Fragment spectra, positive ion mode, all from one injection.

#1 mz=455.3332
STRONG (over 50%) at m/z 455.334 [precursor].
MEDIUM (15 to 50%) at m/z 165.091 [C10H13O2+].
WEAK (up to 15%) at m/z 453.304 441.327 363.295 167.141 [C9H20NaO+] 115.036 [C3H8NaO3+].
Call: Best ion formula, uncertain: C24H48NaO6+. This scan alone may not settle the call. Estimated probability 0.69. tR 485 s.
Ranked candidates for C24H48O6 [M+Na]+: Octadecyl D-glucoside, CCCCCCCCCCCCCCCCCCOC1OC(CO)C(O)C(O)C1O 0.22; 3-(2,3-Dihydroxypropoxy)-2-hydroxypropyl stearate, CCCCCCCCCCCCCCCCCC(=O)OCC(O)COCC(O)CO 0.05; other 0.73

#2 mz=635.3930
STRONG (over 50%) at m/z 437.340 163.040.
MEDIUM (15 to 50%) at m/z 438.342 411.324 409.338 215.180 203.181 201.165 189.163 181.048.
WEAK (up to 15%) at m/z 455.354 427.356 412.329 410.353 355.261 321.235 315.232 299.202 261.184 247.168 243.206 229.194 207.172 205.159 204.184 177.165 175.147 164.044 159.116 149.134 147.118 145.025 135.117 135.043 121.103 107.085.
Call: Low-mass fragments fit 135.117 C10H15+, 107.085 C8H11+. Formula: undetermined. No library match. tR 494 s.

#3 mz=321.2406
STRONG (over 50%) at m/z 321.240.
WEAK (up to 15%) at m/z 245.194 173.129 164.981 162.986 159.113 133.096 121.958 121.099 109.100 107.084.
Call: Ion formula C18H34NaO3+; adduct and structure open. Another ion of the same compound would help confirm this. tR 495 s.

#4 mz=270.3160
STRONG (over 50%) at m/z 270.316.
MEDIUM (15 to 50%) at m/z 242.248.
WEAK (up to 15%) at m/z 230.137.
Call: Ion formula C18H40N+; adduct and structure open. This scan alone may not settle the call. tR 497 s.

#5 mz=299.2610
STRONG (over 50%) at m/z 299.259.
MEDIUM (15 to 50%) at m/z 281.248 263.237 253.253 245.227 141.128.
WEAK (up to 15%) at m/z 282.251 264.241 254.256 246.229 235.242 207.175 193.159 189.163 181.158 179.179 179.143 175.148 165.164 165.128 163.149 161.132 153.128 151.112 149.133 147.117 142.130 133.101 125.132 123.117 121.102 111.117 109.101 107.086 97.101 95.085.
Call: Low-mass fragments fit 97.101 C7H13+, 95.085 C7H11+. Formula: undetermined. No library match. tR 504 s.

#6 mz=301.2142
STRONG (over 50%) at m/z 301.214 [precursor].
MEDIUM (15 to 50%) at m/z 257.229.
WEAK (up to 15%) at m/z 137.131 135.117 [C10H15+] 105.069 [C8H9+].
Call: Ion formula C18H30NaO2+; adduct and structure open. Another ion of the same compound would help confirm this. Estimated probability 0.98. tR 533 s.

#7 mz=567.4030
STRONG (over 50%) at m/z 423.362 [C30H47O+].
MEDIUM (15 to 50%) at m/z 424.365 145.049 [C6H9O4+].
WEAK (up to 15%) at m/z 283.243 [C21H31+] 269.224 257.224 255.211 [C19H27+] 243.210 [C18H27+] 242.197 229.198 219.175 [C15H23O+] 217.193 215.179 [C16H23+] 203.178 202.168 201.163 [C15H21+] 191.181 189.165 187.148 [C14H19+] 177.164 [C13H21+] 175.150 173.132 [C13H17+] 163.151 160.120 159.116 [C12H15+] 149.134 147.113 135.118 133.101 [C10H13+] 121.101 [C9H13+] 109.102 [C8H13+] 105.070 [C8H9+].
Call: Best ion formula, uncertain: C36H55O5+. Estimated probability 0.88. tR 542 s.
Ranked candidates for C36H56O6 [M+H-H2O]+: CC1=C(O)C(=O)CC(OC2CC(C)(C)CC3C4=CCC5C6(C)CCC(O)C(C)(CO)C6CCC5(C)C4(C)CCC23C)O1 0.14; other 0.86

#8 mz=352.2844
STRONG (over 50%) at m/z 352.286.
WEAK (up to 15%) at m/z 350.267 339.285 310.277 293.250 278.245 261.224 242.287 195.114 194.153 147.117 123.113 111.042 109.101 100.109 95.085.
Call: Ion formula C21H38NO3+; adduct and structure open. Another ion of the same compound would help confirm this. tR 567 s.

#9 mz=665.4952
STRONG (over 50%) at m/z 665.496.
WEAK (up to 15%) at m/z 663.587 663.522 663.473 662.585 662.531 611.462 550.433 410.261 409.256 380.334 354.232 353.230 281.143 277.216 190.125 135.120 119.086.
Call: Precursor loses 3 H2O to 611.462. Low-mass fragments fit 119.086 C9H11+. Formula: undetermined. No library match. tR 646 s.

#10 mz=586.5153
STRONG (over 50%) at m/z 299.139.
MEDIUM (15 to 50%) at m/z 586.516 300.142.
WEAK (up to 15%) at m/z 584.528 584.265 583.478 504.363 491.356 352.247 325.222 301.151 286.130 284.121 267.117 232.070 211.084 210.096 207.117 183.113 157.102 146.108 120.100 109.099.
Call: Ion formula C36H69NNaO3+; adduct and structure open. Another ion of the same compound would help confirm this. tR 648 s.

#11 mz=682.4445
STRONG (over 50%) at m/z 528.389 527.387 [C37H51O2+] 423.362 [C30H47O+].
MEDIUM (15 to 50%) at m/z 424.362 405.351 [C30H45+] 203.179 [C15H23+] 201.164 [C15H21+] 189.163 [C14H21+] 138.055 [C7H8NO2+].
WEAK (up to 15%) at m/z 682.441 [precursor] 546.400 545.399 [C37H53O3+] 529.391 406.356 309.258 [C23H33+] 297.256 [C22H33+] 255.211 [C19H27+] 241.196 [C18H25+] 229.195 [C17H25+] 227.199 217.193 215.179 [C16H23+] 213.163 [C16H21+] 190.167 187.146 185.133 [C14H17+] 175.149 [C13H19+] 159.117 [C12H15+] 149.130 147.116 123.117 [C9H15+] 121.101 [C9H13+] 120.045 [C7H6NO+] 109.100 107.085 [C8H11+] 95.087.
Call: [M+H]+ of C44H59NO5; a weak lead is 7-Epizucchini factor A, CC1(COC(=O)c2ccccc2)CCC2(C)CCC3(C)C4=C(CCC3(C)C2C1)C1(C)CCC(OC(=O)c2ccc(N)cc2)C(C)(C)C1CC4O or something close to it. Estimated probability 0.51. tR 650 s.
Ranked candidates for C44H59NO5 [M+H]+: 7-Epizucchini factor A, CC1(COC(=O)c2ccccc2)CCC2(C)CCC3(C)C4=C(CCC3(C)C2C1)C1(C)CCC(OC(=O)c2ccc(N)cc2)C(C)(C)C1CC4O 0.42; other 0.58

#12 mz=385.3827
STRONG (over 50%) at m/z 385.382 [precursor].
MEDIUM (15 to 50%) at m/z 289.289 [C21H37+ loss of C7H12] 191.180 [C14H23+] 177.164 [C13H21+] 163.147 149.133 [C11H17+] 135.117 [C10H15+] 123.116 121.101 [C9H13+] 109.101 [C8H13+].
WEAK (up to 15%) at m/z 329.320 [C24H41+ loss of C4H8] 301.286 287.280 275.271 273.256 259.245 236.243 231.214 221.228 205.191 203.177 189.165 178.167 164.151 161.132 [C12H17+] 151.149 [C11H19+] 150.133 138.137 137.133 [C10H17+] 125.132 [C9H17+] 122.105 108.095 107.085 [C8H11+] 105.070 [C8H9+] 95.085 [C7H11+] 93.067.
Call: Ion formula C28H49+; adduct and structure open. Estimated probability 0.96. tR 651 s.

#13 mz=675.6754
STRONG (over 50%) at m/z 338.341 [C22H44NO+].
MEDIUM (15 to 50%) at m/z 339.343.
WEAK (up to 15%) at m/z 673.505 672.489 538.520 358.276 357.276 340.356 [C22H46NO+] 322.319 321.314 [C22H41O+] 303.301 [C17H39N2O2+] 297.238 219.213 173.131 170.153 [C10H20NO+] 163.155 139.111 137.132 [C10H17+] 135.119 128.105 121.105 114.091 [C6H12NO+] 111.083.
Call: A weak lead: FA 22:1 amide, C22H43NO, [2M+H]+. Another ion of the same compound would help confirm this. Estimated probability 0.68. tR 674 s.

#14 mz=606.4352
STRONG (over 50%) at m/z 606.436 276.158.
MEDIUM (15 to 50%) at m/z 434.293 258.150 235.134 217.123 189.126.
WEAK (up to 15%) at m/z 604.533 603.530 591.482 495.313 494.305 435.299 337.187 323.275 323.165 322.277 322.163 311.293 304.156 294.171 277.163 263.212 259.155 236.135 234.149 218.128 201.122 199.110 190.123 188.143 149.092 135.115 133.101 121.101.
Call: Low-mass fragments fit 149.092 C5H13N2O3+, 133.101 C10H13+, 121.101 C9H13+. Formula: undetermined. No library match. tR 679 s.

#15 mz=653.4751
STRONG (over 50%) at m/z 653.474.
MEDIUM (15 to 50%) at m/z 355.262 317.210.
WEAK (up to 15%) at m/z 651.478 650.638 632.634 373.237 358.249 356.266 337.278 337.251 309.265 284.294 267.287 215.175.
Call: Ranked ion formulas (unconfirmed): C36H65N2O8+ (68% of fragment height). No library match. tR 735 s.

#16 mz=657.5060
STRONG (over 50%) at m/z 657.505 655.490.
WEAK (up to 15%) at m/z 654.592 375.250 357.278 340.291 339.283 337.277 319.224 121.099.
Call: Ion formula C39H70NaO6+; adduct and structure open. tR 757 s.

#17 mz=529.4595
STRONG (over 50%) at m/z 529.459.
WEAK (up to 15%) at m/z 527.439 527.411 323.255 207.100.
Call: Best ion formula, uncertain: C33H62NaO3+. Another ion of the same compound would help confirm this. tR 778 s.

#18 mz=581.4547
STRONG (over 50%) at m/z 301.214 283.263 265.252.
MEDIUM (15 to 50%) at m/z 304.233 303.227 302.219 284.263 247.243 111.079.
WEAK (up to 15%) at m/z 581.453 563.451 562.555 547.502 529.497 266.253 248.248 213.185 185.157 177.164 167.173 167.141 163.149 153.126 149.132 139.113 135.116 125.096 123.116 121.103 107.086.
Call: Low-mass fragments fit 163.149 C12H19+, 149.132 C11H17+, 107.086 C8H11+. Formula: undetermined. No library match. tR 784 s.

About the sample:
Organism: Homo sapiens
MS platform: maXis
Study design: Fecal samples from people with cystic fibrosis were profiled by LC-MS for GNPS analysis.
Material: feces
Clinical group: cystic fibrosis
Title: CF Fecal study
Repository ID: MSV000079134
